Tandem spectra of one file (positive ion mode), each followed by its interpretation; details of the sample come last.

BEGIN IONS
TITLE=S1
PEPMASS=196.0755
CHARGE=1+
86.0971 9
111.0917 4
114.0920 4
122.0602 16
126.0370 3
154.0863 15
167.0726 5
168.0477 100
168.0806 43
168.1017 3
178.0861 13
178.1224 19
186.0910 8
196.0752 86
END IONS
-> Ion formula probably C13H10NO+. Retention time: 396 s.

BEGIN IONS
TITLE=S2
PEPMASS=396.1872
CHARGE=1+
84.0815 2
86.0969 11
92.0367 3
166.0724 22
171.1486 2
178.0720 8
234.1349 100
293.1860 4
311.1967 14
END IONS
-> Neutral losses: C6H10O5 to 234.1349. By mass alone: 166.0724 C6H8N5O+, 86.0969 C5H12N+. Candidate ion formulas, none certain: C17H26N5O6+, score 0.24. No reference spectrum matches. Retention time: 397 s.

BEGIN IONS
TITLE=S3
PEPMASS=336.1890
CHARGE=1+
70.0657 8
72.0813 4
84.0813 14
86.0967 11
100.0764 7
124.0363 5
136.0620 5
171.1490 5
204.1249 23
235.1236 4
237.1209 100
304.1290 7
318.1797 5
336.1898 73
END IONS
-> Ion formula probably C15H27N3NaO4+. Estimated probability 0.70. Retention time: 397 s.
Annotated peaks: 336.1898 C15H27N3NaO4+ (precursor); 318.1797 C15H25N3NaO3+ loss of H2O; 237.1209 C10H18N2NaO3+ loss of C5H9NO; 171.1490 C9H19N2O+; 100.0764 C5H10NO+; 86.0967 C5H12N+; 84.0813 C5H10N+; 72.0813 C4H10N+; 70.0657 C4H8N+
Chance of each structure for C15H27N3O4 [M+Na]+: Val-Val-Pro, CC(C)C(N)C(=O)NC(C(=O)N1CCCC1C(=O)O)C(C)C 16%; Val-Pro-Val, CC(C)C(N)C(=O)N1CCCC1C(=O)NC(C(=O)O)C(C)C 6%; not listed 78%

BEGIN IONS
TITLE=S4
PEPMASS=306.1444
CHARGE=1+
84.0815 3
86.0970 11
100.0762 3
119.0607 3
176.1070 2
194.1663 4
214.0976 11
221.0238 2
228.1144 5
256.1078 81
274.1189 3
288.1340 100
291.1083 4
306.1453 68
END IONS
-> Ion formula probably C15H20N3O4+. Estimated probability 0.64. Retention time: 398 s.
Annotated peaks: 306.1453 C15H20N3O4+ (precursor); 256.1078 C14H14N3O2+ loss of CH6O2; 228.1144 C13H14N3O+ loss of C2H6O3; 214.0976 C12H12N3O+ loss of C3H8O3; 86.0970 C5H12N+

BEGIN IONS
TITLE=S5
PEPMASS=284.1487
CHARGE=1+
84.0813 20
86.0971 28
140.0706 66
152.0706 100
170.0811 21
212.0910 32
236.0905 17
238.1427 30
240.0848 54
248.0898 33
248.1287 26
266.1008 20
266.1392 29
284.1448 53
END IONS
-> Ion formula probably C14H22NO5+. Estimated probability 0.82. Retention time: 400 s.
Annotated peaks: 266.1392 C14H20NO4+ loss of H2O; 248.1287 C14H18NO3+ loss of 2 H2O; 170.0811 C8H12NO3+; 152.0706 C8H10NO2+; 140.0706 C7H10NO2+; 86.0971 C5H12N+; 84.0813 C5H10N+

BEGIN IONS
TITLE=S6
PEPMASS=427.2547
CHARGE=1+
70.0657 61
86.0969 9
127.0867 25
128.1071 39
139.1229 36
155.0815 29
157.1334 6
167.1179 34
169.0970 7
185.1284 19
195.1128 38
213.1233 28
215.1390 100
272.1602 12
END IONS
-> Ion C20H35N4O6+, likely [M+H]+ of C20H34N4O6; structure open. Class: Polypeptides. Estimated probability 0.88. Retention time: 400 s.
Annotated peaks: 215.1390 C10H19N2O3+; 213.1233 C10H17N2O3+; 195.1128 C10H15N2O2+; 185.1284 C9H17N2O2+; 169.0970 C8H13N2O2+; 167.1179 C9H15N2O+; 157.1334 C8H17N2O+; 155.0815 C7H11N2O2+; 139.1229 C8H15N2+; 128.1071 C7H14NO+; 127.0867 C6H11N2O+; 86.0969 C5H12N+; 70.0657 C4H8N+
Chance of each structure for C20H34N4O6 [M+H]+: CC(=O)NC(CC(C)C)C(=O)NCC(=O)N1CCCC1C(=O)NC(C(=O)O)C(C)C (in silico) 12%; not listed 88%

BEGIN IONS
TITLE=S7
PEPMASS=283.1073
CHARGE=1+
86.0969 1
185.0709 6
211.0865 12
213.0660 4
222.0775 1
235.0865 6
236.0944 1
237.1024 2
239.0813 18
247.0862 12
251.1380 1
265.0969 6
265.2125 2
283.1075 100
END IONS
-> Ion C16H15N2O3+, likely [M+H]+ of C16H14N2O3; structure open. Estimated probability 0.84. Retention time: 400 s.
Annotated peaks: 283.1075 C16H15N2O3+ (precursor); 239.0813 C14H11N2O2+ loss of C2H4O; 237.1024 C15H13N2O+ loss of CH2O2; 235.0865 C15H11N2O+ loss of CH4O2; 213.0660 C12H9N2O2+ loss of C4H6O; 211.0865 C13H11N2O+ loss of C3H4O2; 185.0709 C11H9N2O+ loss of C5H6O2

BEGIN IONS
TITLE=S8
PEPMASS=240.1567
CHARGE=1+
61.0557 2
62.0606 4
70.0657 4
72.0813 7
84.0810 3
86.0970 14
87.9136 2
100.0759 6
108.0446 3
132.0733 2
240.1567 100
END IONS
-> By mass alone: 100.0759 C5H10NO+, 86.0970 C5H12N+, 84.0810 C5H10N+, 72.0813 C4H10N+, 70.0657 C4H8N+, 62.0606 C2H8NO+. Possible markers: 86.0970 (leucine or isoleucine immonium), 84.0810 (lysine or pipecolate immonium), 70.0657 (proline immonium). Candidate ion formulas, none certain: C11H23NNaO3+, score 0.15. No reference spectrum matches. Retention time: 401 s.

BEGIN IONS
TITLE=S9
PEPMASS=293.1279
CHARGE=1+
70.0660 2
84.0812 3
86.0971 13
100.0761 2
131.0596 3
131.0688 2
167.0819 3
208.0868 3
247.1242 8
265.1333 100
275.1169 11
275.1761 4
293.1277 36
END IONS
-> Ion formula probably C18H17N2O2+. Retention time: 402 s.

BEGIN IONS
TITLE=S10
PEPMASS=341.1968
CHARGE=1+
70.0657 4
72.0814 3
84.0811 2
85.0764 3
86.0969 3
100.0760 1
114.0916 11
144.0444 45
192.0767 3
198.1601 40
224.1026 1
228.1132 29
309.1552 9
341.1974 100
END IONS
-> Ion formula probably C19H25N4O2+. Estimated probability 0.51. Retention time: 402 s.
Annotated peaks: 341.1974 C19H25N4O2+ (precursor); 228.1132 C13H14N3O+; 198.1601 C10H20N3O+; 192.0767 C9H10N3O2+; 144.0444 C9H6NO+; 114.0916 C6H12NO+; 86.0969 C5H12N+; 85.0764 C4H9N2+; 84.0811 C5H10N+; 72.0814 C4H10N+; 70.0657 C4H8N+

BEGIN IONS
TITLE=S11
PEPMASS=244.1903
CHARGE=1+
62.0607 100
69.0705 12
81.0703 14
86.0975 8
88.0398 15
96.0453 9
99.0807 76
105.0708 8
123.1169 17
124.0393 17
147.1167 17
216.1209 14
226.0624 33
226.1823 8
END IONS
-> Ion C13H26NO3+, likely [M+H]+ of C13H25NO3; structure open. Estimated probability 0.76. Retention time: 402 s.
Annotated peaks: 147.1167 C11H15+ loss of C2H11NO3; 123.1169 C9H15+; 105.0708 C8H9+; 99.0807 C6H11O+; 96.0453 C5H6NO+; 88.0398 C3H6NO2+; 86.0975 C5H12N+; 81.0703 C6H9+; 69.0705 C5H9+; 62.0607 C2H8NO+

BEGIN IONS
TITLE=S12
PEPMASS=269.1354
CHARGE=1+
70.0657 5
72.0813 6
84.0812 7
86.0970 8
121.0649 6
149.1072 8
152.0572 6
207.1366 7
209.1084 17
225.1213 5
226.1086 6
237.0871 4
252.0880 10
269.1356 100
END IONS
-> By mass alone: 72.0813 C4H10N+, 70.0657 C4H8N+. Possible markers: 70.0657 (proline immonium). No formula scored well. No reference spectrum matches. Retention time: 403 s.

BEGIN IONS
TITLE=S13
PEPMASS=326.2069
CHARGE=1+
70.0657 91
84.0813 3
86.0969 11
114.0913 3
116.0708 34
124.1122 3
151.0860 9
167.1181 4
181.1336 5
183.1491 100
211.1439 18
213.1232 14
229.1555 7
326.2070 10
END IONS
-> Tentatively Ile-Pro-Pro, CCC(C)C(N)C(=O)N1CCCC1C(=O)N1CCCC1C(=O)O or a related isomer (C16H27N3O4, [M+H]+). Class: Polypeptides. Estimated probability 0.54. Retention time: 404 s.
Annotated peaks: 326.2070 C16H28N3O4+ (precursor); 229.1555 C11H21N2O3+ loss of C5H7NO; 213.1232 C10H17N2O3+; 211.1439 C11H19N2O2+; 183.1491 C10H19N2O+; 181.1336 C10H17N2O+; 116.0708 C5H10NO2+; 86.0969 C5H12N+; 70.0657 C4H8N+
Chance of each structure for C16H27N3O4 [M+H]+: Ile-Pro-Pro, CCC(C)C(N)C(=O)N1CCCC1C(=O)N1CCCC1C(=O)O 54%; Leu-Pro-Pro, CC(C)CC(N)C(=O)N1CCCC1C(=O)N1CCCC1C(=O)O 13%; not listed 33%

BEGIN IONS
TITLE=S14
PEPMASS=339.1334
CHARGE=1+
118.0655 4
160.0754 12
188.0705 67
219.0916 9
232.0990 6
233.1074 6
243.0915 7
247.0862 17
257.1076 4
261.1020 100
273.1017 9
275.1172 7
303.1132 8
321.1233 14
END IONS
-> Ion C19H19N2O4+, likely [M+H]+ of C19H18N2O4; structure open. Retention time: 404 s.

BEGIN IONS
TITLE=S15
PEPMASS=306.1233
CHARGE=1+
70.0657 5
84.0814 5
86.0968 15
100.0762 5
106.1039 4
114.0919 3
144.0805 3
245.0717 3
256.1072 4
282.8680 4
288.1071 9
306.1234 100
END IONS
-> By mass alone: 114.0919 C6H12NO+, 100.0762 C5H10NO+, 86.0968 C5H12N+, 84.0814 C5H10N+, 70.0657 C4H8N+. Possible markers: 86.0968 (leucine or isoleucine immonium), 84.0814 (lysine or pipecolate immonium), 70.0657 (proline immonium). No formula scored well. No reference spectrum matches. Retention time: 405 s.

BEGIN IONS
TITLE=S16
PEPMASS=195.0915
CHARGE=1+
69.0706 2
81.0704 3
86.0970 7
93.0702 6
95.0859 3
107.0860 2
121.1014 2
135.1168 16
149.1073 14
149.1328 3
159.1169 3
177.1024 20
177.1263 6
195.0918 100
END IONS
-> By mass alone: 135.1168 C10H15+, 93.0702 C7H9+, 86.0970 C5H12N+, 69.0706 C5H9+. Possible markers: 86.0970 (leucine or isoleucine immonium). No formula scored well. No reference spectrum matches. Retention time: 406 s.

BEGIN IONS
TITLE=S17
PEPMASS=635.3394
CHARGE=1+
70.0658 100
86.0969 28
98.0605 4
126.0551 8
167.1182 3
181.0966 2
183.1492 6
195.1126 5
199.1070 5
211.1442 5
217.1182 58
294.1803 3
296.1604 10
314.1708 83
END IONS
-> Ion formula probably C30H47N6O9+. Estimated probability 0.89. Retention time: 407 s.
Annotated peaks: 314.1708 C12H22N6O4+•; 217.1182 C9H17N2O4+; 211.1442 C11H19N2O2+; 195.1126 C10H15N2O2+; 183.1492 C10H19N2O+; 126.0551 C6H8NO2+; 98.0605 C5H8NO+; 86.0969 C5H12N+; 70.0658 C4H8N+

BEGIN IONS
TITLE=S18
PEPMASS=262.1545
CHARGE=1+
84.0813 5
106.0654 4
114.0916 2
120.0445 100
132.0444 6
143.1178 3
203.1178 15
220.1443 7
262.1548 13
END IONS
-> Ion formula probably C14H20N3O2+. Estimated probability 0.58. Retention time: 407 s.
Annotated peaks: 262.1548 C14H20N3O2+ (precursor); 220.1443 C12H18N3O+ loss of C2H2O; 203.1178 C12H15N2O+ loss of C2H5NO; 132.0444 C8H6NO+; 120.0445 C7H6NO+; 84.0813 C5H10N+

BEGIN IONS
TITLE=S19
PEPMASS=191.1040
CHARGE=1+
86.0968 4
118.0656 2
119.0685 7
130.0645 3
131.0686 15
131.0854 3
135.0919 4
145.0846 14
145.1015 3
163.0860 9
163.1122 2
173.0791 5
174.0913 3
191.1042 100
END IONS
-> By mass alone: 135.0919 C8H11N2+, 118.0656 C8H8N+, 86.0968 C5H12N+. Possible markers: 86.0968 (leucine or isoleucine immonium). No formula scored well. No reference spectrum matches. Retention time: 408 s.

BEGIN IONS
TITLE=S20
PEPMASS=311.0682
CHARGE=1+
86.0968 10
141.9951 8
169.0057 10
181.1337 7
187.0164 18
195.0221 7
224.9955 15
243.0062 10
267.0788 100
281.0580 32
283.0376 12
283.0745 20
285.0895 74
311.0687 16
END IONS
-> Reads as iron adduct ion (FeC12H19N2O4+). Estimated probability 0.77. Retention time: 409 s.

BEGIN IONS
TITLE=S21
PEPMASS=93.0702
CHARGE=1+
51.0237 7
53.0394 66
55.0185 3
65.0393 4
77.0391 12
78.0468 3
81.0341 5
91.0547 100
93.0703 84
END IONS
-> Ion formula C7H9+; adduct and structure open. Retention time: 409 s.

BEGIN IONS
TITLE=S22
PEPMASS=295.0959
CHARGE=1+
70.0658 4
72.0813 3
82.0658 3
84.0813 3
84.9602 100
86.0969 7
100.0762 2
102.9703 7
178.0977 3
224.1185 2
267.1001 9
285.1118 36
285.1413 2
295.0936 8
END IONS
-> Reads as calcium adduct ion (CaC12H19N2O4+). Estimated probability 0.51. Retention time: 410 s.

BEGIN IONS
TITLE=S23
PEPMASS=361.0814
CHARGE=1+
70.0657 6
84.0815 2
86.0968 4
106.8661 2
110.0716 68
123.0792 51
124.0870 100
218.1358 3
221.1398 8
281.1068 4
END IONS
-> By mass alone: 124.0870 C6H10N3+, 110.0716 C5H8N3+, 70.0657 C4H8N+. Possible markers: 110.0716 (histidine immonium). Candidate ion formulas, none certain: C12H17N4O7S+, score 0.21. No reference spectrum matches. Retention time: 410 s.

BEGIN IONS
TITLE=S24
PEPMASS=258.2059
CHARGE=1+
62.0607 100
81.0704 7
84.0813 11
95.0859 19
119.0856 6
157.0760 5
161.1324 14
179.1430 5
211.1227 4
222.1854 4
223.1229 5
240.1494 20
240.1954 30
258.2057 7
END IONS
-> A weak lead: NAE 12:1;O, C14H27NO3, [M+H]+. Estimated probability 0.59. Retention time: 411 s.
Annotated peaks: 258.2057 C14H28NO3+ (precursor); 222.1854 C14H24NO+ loss of 2 H2O; 179.1430 C12H19O+ loss of C2H9NO2; 161.1324 C12H17+ loss of C2H11NO3; 119.0856 C9H11+; 95.0859 C7H11+; 84.0813 C5H10N+; 81.0704 C6H9+; 62.0607 C2H8NO+

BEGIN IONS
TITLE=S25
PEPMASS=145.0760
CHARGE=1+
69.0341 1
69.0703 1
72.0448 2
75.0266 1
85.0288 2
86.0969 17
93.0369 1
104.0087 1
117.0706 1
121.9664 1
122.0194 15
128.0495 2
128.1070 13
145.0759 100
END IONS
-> By mass alone: 128.0495 C9H6N+, 117.0706 C9H9+, 69.0703 C5H9+. No formula scored well. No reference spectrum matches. Retention time: 412 s.

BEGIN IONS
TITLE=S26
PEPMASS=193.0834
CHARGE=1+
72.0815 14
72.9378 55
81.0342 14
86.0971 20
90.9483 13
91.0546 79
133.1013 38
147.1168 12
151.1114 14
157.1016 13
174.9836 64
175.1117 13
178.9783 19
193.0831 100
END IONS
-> By mass alone: 81.0342 C5H5O+. No formula scored well. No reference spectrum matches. Retention time: 413 s.

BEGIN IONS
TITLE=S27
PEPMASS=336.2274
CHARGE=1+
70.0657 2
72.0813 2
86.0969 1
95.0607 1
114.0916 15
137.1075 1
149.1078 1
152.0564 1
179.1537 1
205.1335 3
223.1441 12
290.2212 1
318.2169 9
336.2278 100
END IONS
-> Ion formula probably C18H30N3O3+. Estimated probability 0.58. Retention time: 413 s.
Annotated peaks: 336.2278 C18H30N3O3+ (precursor); 223.1441 C12H19N2O2+; 205.1335 C12H17N2O+; 149.1078 C9H13N2+; 137.1075 C8H13N2+; 114.0916 C6H12NO+; 95.0607 C5H7N2+; 86.0969 C5H12N+; 72.0813 C4H10N+; 70.0657 C4H8N+

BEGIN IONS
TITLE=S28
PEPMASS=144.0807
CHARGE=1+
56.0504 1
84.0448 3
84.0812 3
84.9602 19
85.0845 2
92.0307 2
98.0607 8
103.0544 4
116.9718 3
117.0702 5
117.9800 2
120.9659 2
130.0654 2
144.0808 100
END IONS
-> Ion formula probably C10H10N+. Retention time: 414 s.

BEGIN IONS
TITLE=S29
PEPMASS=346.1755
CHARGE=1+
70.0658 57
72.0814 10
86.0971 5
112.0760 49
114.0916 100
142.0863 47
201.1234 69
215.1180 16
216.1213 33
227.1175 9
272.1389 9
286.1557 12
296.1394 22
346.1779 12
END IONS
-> Ion formula probably C18H24N3O4+. Estimated probability 0.63. Retention time: 414 s.
Annotated peaks: 346.1779 C18H24N3O4+ (precursor); 296.1394 C17H18N3O2+ loss of CH6O2; 286.1557 C16H20N3O2+ loss of C2H4O2; 215.1180 C13H15N2O+; 201.1234 C9H17N2O3+; 142.0863 C7H12NO2+; 114.0916 C6H12NO+; 112.0760 C6H10NO+; 86.0971 C5H12N+; 72.0814 C4H10N+; 70.0658 C4H8N+

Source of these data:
Organism: Caenorhabditis elegans
Mass spectrometer: Q Exactive HF
Material: spent medium (exo-metabolome)
Genotype: wild type (N2)
Method: MS2 acquisition: top5
Dataset: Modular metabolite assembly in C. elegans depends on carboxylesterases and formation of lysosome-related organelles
